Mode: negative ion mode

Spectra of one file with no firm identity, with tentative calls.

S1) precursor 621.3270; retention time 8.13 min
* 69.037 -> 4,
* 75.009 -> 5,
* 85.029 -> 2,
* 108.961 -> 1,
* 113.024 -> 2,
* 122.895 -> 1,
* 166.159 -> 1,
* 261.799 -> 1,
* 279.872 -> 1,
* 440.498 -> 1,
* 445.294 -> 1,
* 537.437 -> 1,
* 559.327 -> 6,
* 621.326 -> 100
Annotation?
Likely formula C33H50O11 ([M-H]-, ion C33H49O11-). (p = 0.72).
Peaks:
- m/z 75.009 C2H3O3-
- m/z 85.029 C4H5O2-
- m/z 113.024 C5H5O3-
- m/z 559.327 C32H47O8-
- m/z 621.326 precursor

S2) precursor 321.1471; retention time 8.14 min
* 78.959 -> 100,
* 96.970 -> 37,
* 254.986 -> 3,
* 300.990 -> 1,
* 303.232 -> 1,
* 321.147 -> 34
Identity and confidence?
Likely formula C14H27O6P ([M-H]-, ion C14H26O6P-). (p = 0.83).
Peaks:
- m/z 78.959 O3P-
- m/z 96.970 H2O4P-
- m/z 321.147 precursor

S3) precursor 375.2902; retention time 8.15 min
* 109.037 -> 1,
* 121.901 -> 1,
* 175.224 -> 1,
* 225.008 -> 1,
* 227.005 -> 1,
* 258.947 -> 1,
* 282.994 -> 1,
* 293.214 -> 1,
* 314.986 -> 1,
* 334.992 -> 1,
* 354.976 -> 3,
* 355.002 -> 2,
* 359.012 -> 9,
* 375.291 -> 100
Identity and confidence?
Tentative composition C24H39O3-.

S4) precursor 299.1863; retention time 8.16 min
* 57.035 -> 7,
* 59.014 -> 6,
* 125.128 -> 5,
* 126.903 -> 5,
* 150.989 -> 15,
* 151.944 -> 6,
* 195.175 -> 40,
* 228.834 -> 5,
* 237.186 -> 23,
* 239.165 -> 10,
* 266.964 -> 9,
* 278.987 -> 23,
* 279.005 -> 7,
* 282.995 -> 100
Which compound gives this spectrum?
Tentative composition C16H27O5-.

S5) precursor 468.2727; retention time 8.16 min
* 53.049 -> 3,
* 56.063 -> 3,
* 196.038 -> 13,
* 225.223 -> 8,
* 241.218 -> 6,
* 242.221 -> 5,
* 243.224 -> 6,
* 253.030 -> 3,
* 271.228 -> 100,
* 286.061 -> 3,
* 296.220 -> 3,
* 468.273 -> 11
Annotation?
[M-H]- of C21H44NO8P; a weak lead is CCCCCCCCCCCCCCCC(=O)OCC(COP(=O)(O)OCCN)OO or something close to it. Class: Glycerophospholipids. (p = 0.52).
Peaks:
- m/z 196.038 C5H11NO5P-
- m/z 225.223 C15H29O-
- m/z 241.218 C15H29O2-
- m/z 271.228 C16H31O3-
- m/z 468.273 precursor

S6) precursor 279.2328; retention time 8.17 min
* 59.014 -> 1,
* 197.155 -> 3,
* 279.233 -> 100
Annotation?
Ion formula C18H31O2-; adduct and structure open. This ion alone may not settle the call. (p = 0.97).
Peaks:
- m/z 59.014 C2H3O2-
- m/z 197.155 C12H21O2-
- m/z 279.233 precursor

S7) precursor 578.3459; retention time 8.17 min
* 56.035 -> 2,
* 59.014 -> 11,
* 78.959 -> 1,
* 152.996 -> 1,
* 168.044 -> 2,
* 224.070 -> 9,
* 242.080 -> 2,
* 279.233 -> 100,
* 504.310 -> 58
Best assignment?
Likely the lipid LPC 18:2 (C26H50NO7P, [M+CH3COO]-). (p = 0.87).
Peaks:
- m/z 59.014 C2H3O2-
- m/z 224.070 C7H15NO5P-
- m/z 279.233 C18H31O2-
- m/z 504.310 C25H47NO7P-

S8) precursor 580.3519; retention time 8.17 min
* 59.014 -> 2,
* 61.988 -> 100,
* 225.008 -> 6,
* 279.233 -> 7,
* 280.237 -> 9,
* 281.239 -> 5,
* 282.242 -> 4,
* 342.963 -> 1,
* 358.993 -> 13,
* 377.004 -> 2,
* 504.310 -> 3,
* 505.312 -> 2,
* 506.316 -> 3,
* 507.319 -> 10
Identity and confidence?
Tentative composition C28H53NO9P-. Class: Glycerophospholipids. What was isolated is the M+2 isotope of that ion. (p = 0.81)
